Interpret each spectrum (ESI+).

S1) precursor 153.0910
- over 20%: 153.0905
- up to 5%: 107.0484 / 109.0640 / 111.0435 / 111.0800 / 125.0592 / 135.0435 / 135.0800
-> Likely formula C9H12O2 ([M+H]+, ion C9H13O2+). (p = 0.83). Elutes at 66 s.
Assigned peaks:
- 107.0484 = C7H7O+ loss of C2H6O
- 109.0640 = C7H9O+ loss of C2H4O
- 111.0435 = C6H7O2+ loss of C3H6
- 111.0800 = C7H11O+ loss of C2H2O
- 125.0592 = C7H9O2+ loss of C2H4
- 135.0800 = C9H11O+ loss of H2O
- 153.0905 = precursor

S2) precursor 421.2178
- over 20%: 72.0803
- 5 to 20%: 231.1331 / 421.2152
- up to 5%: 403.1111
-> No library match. Tentative formulas, best first: C18H33N2O9+, score 0.43. By mass alone: 72.0803 C4H10N+. Elutes at 66 s.

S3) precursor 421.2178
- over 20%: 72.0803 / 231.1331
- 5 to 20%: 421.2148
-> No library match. Tentative formulas, best first: C18H33N2O9+, score 0.63. Under C18H33N2O9+: fragment formulas: 231.1331 C10H19N2O4+, 72.0803 C4H10N+. Elutes at 68 s.

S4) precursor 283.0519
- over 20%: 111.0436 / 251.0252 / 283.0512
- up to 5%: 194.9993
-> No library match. Tentative formulas, best first: C17H12ClO2+, score 0.24; C16H12O3P+, score 0.09. Mass differences fit CH4O to 251.0252. Elutes at 68 s.

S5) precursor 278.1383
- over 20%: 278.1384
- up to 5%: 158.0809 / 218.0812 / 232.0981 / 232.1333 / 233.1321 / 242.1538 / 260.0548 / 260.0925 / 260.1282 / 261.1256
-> Tentative composition C15H20NO4+. A better scan would help confirm this. Elutes at 72 s.

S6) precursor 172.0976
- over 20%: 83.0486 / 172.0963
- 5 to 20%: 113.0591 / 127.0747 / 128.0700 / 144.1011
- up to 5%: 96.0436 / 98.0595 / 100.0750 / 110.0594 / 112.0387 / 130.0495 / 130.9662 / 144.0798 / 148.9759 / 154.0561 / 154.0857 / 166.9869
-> Likely formula C8H13NO3 ([M+H]+, ion C8H14NO3+). (p = 0.82). Elutes at 75 s.
Structure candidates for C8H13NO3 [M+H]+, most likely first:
- 1,4-dioxa-8-azaspiro[4.5]decane-8-carbaldehyde, O=CN1CCC2(CC1)OCCO2, p=35%
- 1,4-dioxa-9-azaspiro[4.5]decane-9-carbaldehyde, O=CN1CCCC2(C1)OCCO2, p=7%
- none of these, p=58%
Assigned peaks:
- 83.0486 = C5H7O+ loss of C3H7NO2
- 96.0436 = C5H6NO+ loss of C3H8O2
- 98.0595 = C5H8NO+ loss of C3H6O2
- 100.0750 = C5H10NO+ loss of C3H4O2
- 110.0594 = C6H8NO+ loss of C2H6O2
- 112.0387 = C5H6NO2+ loss of C3H8O
- 113.0591 = C6H9O2+ loss of C2H5NO
- 127.0747 = C7H11O2+ loss of CH3NO
- 128.0700 = C6H10NO2+ loss of C2H4O
- 144.1011 = C7H14NO2+ loss of CO
- 154.0857 = C8H12NO2+ loss of H2O
- 172.0963 = precursor

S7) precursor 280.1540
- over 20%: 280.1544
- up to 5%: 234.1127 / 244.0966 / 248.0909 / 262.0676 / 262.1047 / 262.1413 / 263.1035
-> Tentative composition C15H22NO4+. The call may need more than this one scan. Elutes at 80 s.

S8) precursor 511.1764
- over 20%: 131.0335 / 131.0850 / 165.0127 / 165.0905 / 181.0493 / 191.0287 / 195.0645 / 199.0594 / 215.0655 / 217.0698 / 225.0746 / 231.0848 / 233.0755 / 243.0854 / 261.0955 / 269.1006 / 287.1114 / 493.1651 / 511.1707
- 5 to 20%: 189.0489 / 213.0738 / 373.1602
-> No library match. Tentative formulas, best first: C19H31N2O14+, score 0.85. Under C19H31N2O14+: fragments: 493.1651 C19H29N2O13+, 373.1602 C16H25N2O8+, 287.1114 C13H19O7+, 269.1006 C13H17O6+, 261.0955 C11H17O7+, 243.0854 C11H15O6+, 233.0755 C8H13N2O6+, 231.0848 C10H15O6+, 225.0746 C11H13O5+, 217.0698 C9H13O6+, 215.0655 C8H11N2O5+, 213.0738 C10H13O5+, 199.0594 C9H11O5+, 195.0645 C10H11O4+, 191.0287 C5H7N2O6+, 189.0489 C6H9N2O5+, 181.0493 C9H9O4+, 165.0905 C10H13O2+, 165.0127 C3H5N2O6+, 131.0850 C10H11+, 131.0335 C5H7O4+. Mass differences fit H2O to 493.1651. Elutes at 82 s.

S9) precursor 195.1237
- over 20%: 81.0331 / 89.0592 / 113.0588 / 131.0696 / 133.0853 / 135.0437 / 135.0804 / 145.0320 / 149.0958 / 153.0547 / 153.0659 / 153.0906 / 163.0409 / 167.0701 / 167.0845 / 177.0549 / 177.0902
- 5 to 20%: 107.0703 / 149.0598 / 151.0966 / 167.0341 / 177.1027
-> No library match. No formula scored well. By mass alone: 153.0906 C9H13O2+, 149.0958 C10H13O+, 135.0804 C9H11O+, 133.0853 C6H13O3+, 107.0703 C4H11O3+, 89.0592 C4H9O2+. Elutes at 82 s.

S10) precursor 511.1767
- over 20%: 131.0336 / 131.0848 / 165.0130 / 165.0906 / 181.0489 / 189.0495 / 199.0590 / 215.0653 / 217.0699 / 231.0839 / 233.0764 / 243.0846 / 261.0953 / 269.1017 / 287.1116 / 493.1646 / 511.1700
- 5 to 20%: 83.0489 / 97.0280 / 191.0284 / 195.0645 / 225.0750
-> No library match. Tentative formulas, best first: C19H31N2O14+, score 0.85. Under C19H31N2O14+: assigned ions: 493.1646 C19H29N2O13+, 287.1116 C13H19O7+, 269.1017 C13H17O6+, 261.0953 C11H17O7+, 243.0846 C11H15O6+, 233.0764 C8H13N2O6+, 225.0750 C11H13O5+, 217.0699 C9H13O6+, 215.0653 C8H11N2O5+, 199.0590 C9H11O5+, 195.0645 C10H11O4+, 191.0284 C5H7N2O6+, 189.0495 C6H9N2O5+, 181.0489 C9H9O4+, 165.0906 C10H13O2+, 165.0130 C3H5N2O6+, 131.0848 C10H11+, 131.0336 C5H7O4+, 97.0280 C5H5O2+, 83.0489 C5H7O+. Mass differences fit H2O to 493.1646. Elutes at 84 s.

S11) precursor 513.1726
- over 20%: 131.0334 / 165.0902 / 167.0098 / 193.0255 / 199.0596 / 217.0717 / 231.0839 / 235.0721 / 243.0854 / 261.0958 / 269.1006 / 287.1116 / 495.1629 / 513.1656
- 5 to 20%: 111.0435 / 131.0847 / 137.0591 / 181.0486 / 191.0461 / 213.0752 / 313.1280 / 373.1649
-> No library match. No formula scored well. By mass alone: 131.0847 C10H11+, 131.0334 C5H7O4+, 111.0435 C6H7O2+. Elutes at 89 s.

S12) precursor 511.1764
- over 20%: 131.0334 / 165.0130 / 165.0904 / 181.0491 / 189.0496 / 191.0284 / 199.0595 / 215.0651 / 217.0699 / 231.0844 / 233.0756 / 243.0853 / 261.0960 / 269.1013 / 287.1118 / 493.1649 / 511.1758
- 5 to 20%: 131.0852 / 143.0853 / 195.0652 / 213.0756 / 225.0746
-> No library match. Tentative formulas, best first: C19H31N2O14+, score 0.85. Under C19H31N2O14+: main product ions: 493.1649 C19H29N2O13+, 287.1118 C13H19O7+, 269.1013 C13H17O6+, 261.0960 C11H17O7+, 243.0853 C11H15O6+, 233.0756 C8H13N2O6+, 231.0844 C10H15O6+, 225.0746 C11H13O5+, 217.0699 C9H13O6+, 215.0651 C8H11N2O5+, 213.0756 C10H13O5+, 199.0595 C9H11O5+, 195.0652 C10H11O4+, 191.0284 C5H7N2O6+, 189.0496 C6H9N2O5+, 181.0491 C9H9O4+, 165.0904 C10H13O2+, 165.0130 C3H5N2O6+, 143.0853 C11H11+, 131.0852 C10H11+, 131.0334 C5H7O4+. Mass differences fit H2O to 493.1649. Elutes at 94 s.

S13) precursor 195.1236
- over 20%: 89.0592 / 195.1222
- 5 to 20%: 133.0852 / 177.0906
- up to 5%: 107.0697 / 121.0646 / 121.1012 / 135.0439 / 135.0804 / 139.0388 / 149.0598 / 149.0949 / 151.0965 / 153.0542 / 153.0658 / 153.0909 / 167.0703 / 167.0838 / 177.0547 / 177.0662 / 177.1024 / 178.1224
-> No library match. No formula scored well. By mass alone: 153.0909 C9H13O2+, 135.0804 C9H11O+, 133.0852 C6H13O3+, 121.1012 C9H13+, 121.0646 C8H9O+, 107.0697 C4H11O3+, 89.0592 C4H9O2+. Elutes at 95 s.

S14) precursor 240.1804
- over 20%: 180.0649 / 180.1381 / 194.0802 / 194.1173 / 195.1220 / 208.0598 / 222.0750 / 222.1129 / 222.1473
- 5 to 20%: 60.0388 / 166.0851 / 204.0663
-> Tentative composition C10H26NO5+. A better scan would help confirm this. Elutes at 98 s.

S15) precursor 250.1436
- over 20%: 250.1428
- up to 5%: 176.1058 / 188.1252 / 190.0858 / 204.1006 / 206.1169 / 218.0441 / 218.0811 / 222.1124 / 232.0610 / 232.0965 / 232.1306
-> Tentative composition C14H20NO3+. The call may need more than this one scan. Elutes at 100 s.

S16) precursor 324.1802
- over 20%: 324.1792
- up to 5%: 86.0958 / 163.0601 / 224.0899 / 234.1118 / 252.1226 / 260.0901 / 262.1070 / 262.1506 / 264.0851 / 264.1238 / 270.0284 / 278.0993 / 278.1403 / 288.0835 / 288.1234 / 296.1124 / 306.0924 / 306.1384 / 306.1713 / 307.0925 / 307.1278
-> Tentative composition C17H26NO5+. The call may need more than this one scan. Elutes at 100 s.

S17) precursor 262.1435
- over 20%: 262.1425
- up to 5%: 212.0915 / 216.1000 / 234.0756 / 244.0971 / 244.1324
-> Likely formula C15H19NO3 ([M+H]+, ion C15H20NO3+). Elutes at 102 s.

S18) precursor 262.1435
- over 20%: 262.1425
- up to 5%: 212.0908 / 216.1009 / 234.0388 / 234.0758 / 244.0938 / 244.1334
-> Composition C15H20NO3+; not identified further. A better scan would help confirm this. Elutes at 103 s.

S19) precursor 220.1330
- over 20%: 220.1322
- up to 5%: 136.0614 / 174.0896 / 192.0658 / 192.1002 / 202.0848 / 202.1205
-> Composition C13H18NO2+; not identified further. A better scan would help confirm this. Elutes at 104 s.

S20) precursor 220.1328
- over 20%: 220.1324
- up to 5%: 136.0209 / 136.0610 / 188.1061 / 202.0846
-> Tentative composition C13H18NO2+. Elutes at 114 s.

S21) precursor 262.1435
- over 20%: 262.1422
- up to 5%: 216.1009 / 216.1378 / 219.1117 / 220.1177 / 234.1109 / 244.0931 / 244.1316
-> Likely formula C15H19NO3 ([M+H]+, ion C15H20NO3+). (p = 0.78). Elutes at 115 s.
Structure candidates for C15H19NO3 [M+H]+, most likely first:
- Ximoprofen, CC(C(=O)O)c1ccc(C2CCCC(=NO)C2)cc1, p=10%
- none of these, p=90%
Assigned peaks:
- 216.1009 = C13H14NO2+ loss of C2H6O
- 216.1378 = C14H18NO+ loss of CH2O2
- 234.1109 = C13H16NO3+ loss of C2H4
- 244.1316 = C15H18NO2+ loss of H2O
- 262.1422 = precursor

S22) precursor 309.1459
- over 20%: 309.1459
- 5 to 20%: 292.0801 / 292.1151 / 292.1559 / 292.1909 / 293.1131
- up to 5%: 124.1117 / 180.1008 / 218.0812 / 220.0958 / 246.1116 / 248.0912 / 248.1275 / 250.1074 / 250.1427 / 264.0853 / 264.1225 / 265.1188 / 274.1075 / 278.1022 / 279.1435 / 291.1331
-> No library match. No formula scored well. Mass differences fit CH5N to 278.1022, H2O + NH3 to 274.1075, CH3NO to 264.1225, C3H9NO2 to 218.0812. By mass alone: 124.1117 C8H14N+. Elutes at 117 s.

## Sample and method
Acquired on: LTQ Orbitrap Elite
Method: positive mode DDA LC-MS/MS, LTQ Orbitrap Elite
Run type: standard
Data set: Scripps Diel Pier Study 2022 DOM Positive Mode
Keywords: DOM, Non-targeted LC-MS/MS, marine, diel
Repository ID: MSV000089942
